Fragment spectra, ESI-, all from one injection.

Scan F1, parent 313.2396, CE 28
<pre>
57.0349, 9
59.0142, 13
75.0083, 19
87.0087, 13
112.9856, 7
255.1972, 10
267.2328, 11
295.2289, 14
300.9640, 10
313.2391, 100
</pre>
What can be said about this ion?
Best ion formula, uncertain: C18H33O4-. (p = 0.83) The spectrum may be mixed. tR 293 s.
Annotated peaks: 57.0349 = C3H5O-; 59.0142 = C2H3O2-; 75.0083 = C2H3O3-; 87.0087 = C3H3O3-; 255.1972 = C15H27O3-; 267.2328 = C17H31O2-; 295.2289 = C18H31O3-; 313.2391 = C18H33O4- precursor

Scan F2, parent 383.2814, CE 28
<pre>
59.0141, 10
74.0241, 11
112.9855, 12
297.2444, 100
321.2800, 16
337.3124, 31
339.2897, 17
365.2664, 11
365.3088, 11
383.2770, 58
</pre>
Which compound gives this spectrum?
Fragments with one fitting formula: 59.0141 C2H3O2-. The spectrum may be mixed. tR 303 s.

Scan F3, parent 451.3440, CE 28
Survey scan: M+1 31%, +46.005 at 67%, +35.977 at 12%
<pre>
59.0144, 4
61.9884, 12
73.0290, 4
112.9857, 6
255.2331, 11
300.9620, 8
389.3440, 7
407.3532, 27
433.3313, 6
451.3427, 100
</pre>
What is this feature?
Best ion formula, uncertain: C27H47O5-. (p = 0.78). tR 292 s.
Annotated peaks: 59.0144 = C2H3O2-; 73.0290 = C3H5O2-; 255.2331 = C16H31O2-; 389.3440 = C26H45O2-; 407.3532 = C26H47O3-; 433.3313 = C27H45O4-; 451.3427 = C27H47O5- precursor

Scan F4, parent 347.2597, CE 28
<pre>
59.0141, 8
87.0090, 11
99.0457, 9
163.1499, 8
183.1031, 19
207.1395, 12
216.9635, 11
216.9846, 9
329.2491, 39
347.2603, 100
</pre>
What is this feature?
A weak lead: FA 22:4;O, C22H36O3, [M-H]-. (p = 0.51) The spectrum may be mixed. tR 301 s.
Annotated peaks: 59.0141 = C2H3O2-; 87.0090 = C3H3O3-; 99.0457 = C5H7O2-; 163.1499 = C12H19-; 183.1031 = C10H15O3-; 207.1395 = C13H19O2-; 329.2491 = C22H33O2-; 347.2603 = C22H35O3- precursor

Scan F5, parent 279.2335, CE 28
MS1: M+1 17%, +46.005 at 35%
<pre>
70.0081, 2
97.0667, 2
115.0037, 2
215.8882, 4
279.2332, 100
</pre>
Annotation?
Best ion formula, uncertain: C18H31O2-. tR 308 s.

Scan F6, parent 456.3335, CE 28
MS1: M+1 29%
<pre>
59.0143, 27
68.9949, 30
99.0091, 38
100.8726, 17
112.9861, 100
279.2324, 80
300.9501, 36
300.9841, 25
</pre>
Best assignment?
Best ion formula, uncertain: C25H46NO6-. Much of the strong signal is not assigned to this ion. tR 287 s.

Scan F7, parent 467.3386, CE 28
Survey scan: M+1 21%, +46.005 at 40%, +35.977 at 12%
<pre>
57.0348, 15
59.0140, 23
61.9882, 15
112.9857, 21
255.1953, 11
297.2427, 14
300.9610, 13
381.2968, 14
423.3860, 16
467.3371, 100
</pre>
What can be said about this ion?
Best ion formula, uncertain: C27H47O6-. tR 304 s.

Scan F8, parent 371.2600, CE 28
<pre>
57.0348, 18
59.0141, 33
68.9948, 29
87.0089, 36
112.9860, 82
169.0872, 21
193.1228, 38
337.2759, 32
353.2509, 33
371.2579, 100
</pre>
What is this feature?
Best ion formula, uncertain: C24H35O3-. This scan alone may not settle the call. The spectrum may be mixed. tR 292 s.

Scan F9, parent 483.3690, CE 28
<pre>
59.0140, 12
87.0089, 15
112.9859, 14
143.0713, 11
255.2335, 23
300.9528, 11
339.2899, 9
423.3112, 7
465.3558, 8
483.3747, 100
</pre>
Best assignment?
Fragments with one fitting formula: 143.0713 C7H11O3-, 87.0089 C3H3O3-, 59.0140 C2H3O2-. The spectrum may be mixed. tR 281 s.

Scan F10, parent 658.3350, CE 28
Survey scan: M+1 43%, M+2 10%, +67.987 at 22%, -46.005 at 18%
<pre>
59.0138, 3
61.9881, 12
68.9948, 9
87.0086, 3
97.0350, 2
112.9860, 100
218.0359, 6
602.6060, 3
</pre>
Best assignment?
Best ion formula, uncertain: C30H54NNaO11P-. Another ion of the same compound would help confirm this. (p = 0.76). tR 297 s.
Annotated peaks: 112.9860 = C2H2NaO4-

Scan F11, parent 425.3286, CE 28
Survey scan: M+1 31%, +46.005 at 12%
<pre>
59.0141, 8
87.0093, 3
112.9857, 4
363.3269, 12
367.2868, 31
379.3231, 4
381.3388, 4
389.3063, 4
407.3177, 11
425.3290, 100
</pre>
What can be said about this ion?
Best ion formula, uncertain: C25H45O5-. (p = 0.58). tR 290 s.
Annotated peaks: 59.0141 = C2H3O2-; 87.0093 = C3H3O3-; 363.3269 = C24H43O2-; 367.2868 = C22H39O4-; 379.3231 = C24H43O3-; 381.3388 = C24H45O3-; 389.3063 = C25H41O3-; 407.3177 = C25H43O4-; 425.3290 = C25H45O5- precursor

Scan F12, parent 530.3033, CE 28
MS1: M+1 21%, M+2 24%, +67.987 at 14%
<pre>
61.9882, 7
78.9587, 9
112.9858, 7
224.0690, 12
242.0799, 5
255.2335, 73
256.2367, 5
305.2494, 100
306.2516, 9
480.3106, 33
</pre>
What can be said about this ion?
Probably LPC 16:0, C24H50NO7P, as [M+Cl]-. (p = 0.85). tR 300 s.
Annotated peaks: 255.2335 = C16H31O2-

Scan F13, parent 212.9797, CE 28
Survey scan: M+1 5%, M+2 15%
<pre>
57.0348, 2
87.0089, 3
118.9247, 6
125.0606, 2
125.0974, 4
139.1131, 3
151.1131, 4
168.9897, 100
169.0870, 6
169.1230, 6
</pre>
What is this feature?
Likely PFBA, O=C(O)C(F)(F)C(F)(F)C(F)(F)F or a close isomer (C4HF7O2, [M-H]-). (p = 0.85). tR 292 s.
Annotated peaks: 168.9897 = C3F7-
Ranked candidates for C4HF7O2 [M-H]-: PFBA, O=C(O)C(F)(F)C(F)(F)C(F)(F)F (0.49); something else (0.51)

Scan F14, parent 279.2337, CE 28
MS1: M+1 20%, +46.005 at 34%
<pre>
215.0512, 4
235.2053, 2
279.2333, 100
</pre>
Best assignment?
Best ion formula, uncertain: C18H31O2-. Another ion of the same compound would help confirm this. tR 290 s.

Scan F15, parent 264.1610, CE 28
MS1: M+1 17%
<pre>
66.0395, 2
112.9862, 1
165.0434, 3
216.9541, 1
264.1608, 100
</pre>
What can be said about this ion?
Best ion formula, uncertain: C15H22NO3-. tR 291 s.

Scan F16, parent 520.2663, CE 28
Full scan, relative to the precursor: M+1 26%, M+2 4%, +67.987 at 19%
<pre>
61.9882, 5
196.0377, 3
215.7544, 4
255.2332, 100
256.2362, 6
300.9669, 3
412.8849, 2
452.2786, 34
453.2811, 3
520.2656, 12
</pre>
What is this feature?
A weak lead: LPE 16:0, C21H44NO7P, [M-H+HCOONa]-. Another ion of the same compound would help confirm this. (p = 0.54). tR 308 s.
Annotated peaks: 255.2332 = C16H31O2-; 452.2786 = C21H43NO7P-; 520.2656 = C22H44NNaO9P- precursor

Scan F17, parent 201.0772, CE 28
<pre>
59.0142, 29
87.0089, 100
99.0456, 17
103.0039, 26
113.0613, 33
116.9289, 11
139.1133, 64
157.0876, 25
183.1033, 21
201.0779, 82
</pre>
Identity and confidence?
Best ion formula, uncertain: C9H13O5-. This scan alone may not settle the call. (p = 0.83) The spectrum may be mixed. tR 297 s.
Annotated peaks: 59.0142 = C2H3O2-; 87.0089 = C3H3O3-; 99.0456 = C5H7O2-; 103.0039 = C3H3O4-; 113.0613 = C6H9O2-; 157.0876 = C8H13O3-; 201.0779 = C9H13O5- precursor

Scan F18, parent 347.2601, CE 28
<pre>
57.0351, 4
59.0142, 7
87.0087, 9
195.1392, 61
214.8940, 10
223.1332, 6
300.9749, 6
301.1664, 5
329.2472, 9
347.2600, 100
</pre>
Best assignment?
Likely formula C22H36O3 ([M-H]-, ion C22H35O3-). This scan alone may not settle the call. (p = 0.81) The spectrum may be mixed. tR 293 s.
Annotated peaks: 57.0351 = C3H5O-; 59.0142 = C2H3O2-; 87.0087 = C3H3O3-; 195.1392 = C12H19O2-; 347.2600 = C22H35O3- precursor

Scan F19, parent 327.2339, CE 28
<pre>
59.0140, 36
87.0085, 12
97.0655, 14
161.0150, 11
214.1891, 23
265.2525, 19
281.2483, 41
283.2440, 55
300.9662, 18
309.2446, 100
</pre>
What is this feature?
Best ion formula, uncertain: C22H31O2-. The spectrum may be mixed. tR 303 s.

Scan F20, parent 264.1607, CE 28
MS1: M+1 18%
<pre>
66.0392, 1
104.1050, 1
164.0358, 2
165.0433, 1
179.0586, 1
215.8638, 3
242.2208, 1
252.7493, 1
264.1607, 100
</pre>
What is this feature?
Best ion formula, uncertain: C15H22NO3-. tR 283 s.

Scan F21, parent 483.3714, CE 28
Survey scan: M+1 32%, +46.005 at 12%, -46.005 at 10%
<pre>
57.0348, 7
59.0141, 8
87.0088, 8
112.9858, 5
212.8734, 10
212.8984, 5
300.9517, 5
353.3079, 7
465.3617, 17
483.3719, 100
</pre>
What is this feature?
The ion is C28H51O6-. This scan alone may not settle the call. tR 308 s.

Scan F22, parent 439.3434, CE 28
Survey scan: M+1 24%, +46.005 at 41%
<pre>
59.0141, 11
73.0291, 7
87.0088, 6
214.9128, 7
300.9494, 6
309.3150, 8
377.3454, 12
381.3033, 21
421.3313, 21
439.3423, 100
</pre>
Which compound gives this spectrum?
The ion is C26H47O5-. This scan alone may not settle the call. tR 301 s.

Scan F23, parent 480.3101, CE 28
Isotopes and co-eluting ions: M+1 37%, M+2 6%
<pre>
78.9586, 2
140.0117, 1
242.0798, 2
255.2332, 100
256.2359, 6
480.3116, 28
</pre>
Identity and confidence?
Likely formula C23H48NO7P ([M-H]-, ion C23H47NO7P-). (p = 0.99). tR 302 s.
Annotated peaks: 255.2332 = C16H31O2-; 480.3116 = C23H47NO7P- precursor
Ranked candidates for C23H48NO7P [M-H]-: CCCCCCCCCCCCCCCC(=O)OCC(O)COP(=O)(O)OCCN(C)C (0.30); something else (0.70)

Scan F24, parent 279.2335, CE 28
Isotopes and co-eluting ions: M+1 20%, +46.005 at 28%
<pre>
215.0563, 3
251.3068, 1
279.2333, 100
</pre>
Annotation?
Best ion formula, uncertain: C18H31O2-. This scan alone may not settle the call. tR 282 s.

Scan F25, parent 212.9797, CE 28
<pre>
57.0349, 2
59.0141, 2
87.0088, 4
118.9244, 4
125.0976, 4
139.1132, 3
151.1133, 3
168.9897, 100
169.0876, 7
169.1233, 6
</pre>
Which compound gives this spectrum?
Likely PFBA, O=C(O)C(F)(F)C(F)(F)C(F)(F)F or a close isomer (C4HF7O2, [M-H]-). (p = 0.85) The spectrum may be mixed. tR 303 s.
Annotated peaks: 168.9897 = C3F7-
Ranked candidates for C4HF7O2 [M-H]-: PFBA, O=C(O)C(F)(F)C(F)(F)C(F)(F)F (0.49); something else (0.51)

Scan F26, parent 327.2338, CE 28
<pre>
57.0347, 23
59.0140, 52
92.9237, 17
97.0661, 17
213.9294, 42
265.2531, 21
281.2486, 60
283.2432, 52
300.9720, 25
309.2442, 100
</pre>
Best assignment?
Best ion formula, uncertain: C22H31O2-. The spectrum may be mixed. tR 283 s.

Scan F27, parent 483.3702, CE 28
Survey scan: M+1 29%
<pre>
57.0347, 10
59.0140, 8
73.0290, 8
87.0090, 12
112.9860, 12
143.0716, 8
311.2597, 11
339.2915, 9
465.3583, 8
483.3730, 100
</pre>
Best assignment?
Fragments with one fitting formula: 143.0716 C7H11O3-, 87.0090 C3H3O3-, 59.0140 C2H3O2-, 57.0347 C3H5O-. tR 289 s.

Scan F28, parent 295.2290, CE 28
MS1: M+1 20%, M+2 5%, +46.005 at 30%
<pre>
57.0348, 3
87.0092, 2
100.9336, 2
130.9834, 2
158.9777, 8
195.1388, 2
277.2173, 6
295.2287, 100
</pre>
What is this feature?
The ion is C18H31O3-. Class: Fatty Acyls. Possibly formed in the source. (p = 0.98). tR 288 s.
Annotated peaks: 57.0348 = C3H5O-; 87.0092 = C3H3O3-; 195.1388 = C12H19O2-; 277.2173 = C18H29O2-; 295.2287 = C18H31O3- precursor

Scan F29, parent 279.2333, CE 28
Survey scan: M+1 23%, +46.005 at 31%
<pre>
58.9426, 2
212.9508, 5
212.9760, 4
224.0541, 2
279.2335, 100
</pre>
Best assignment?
Best ion formula, uncertain: C18H31O2-. Possibly formed in the source. tR 299 s.

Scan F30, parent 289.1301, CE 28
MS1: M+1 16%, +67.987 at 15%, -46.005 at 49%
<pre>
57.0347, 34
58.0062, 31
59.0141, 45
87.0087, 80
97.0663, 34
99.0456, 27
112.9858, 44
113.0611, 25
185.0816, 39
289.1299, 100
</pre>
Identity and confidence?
Best ion formula, uncertain: C13H21O7-. This scan alone may not settle the call. (p = 0.71). tR 291 s.
Annotated peaks: 57.0347 = C3H5O-; 59.0141 = C2H3O2-; 87.0087 = C3H3O3-; 97.0663 = C6H9O-; 99.0456 = C5H7O2-; 113.0611 = C6H9O2-; 185.0816 = C9H13O4-; 289.1299 = C13H21O7- precursor

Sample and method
Organism: Mus musculus
Mass spectrometer: Thermo Q Exactive HF hybrid Orbitrap
Sample: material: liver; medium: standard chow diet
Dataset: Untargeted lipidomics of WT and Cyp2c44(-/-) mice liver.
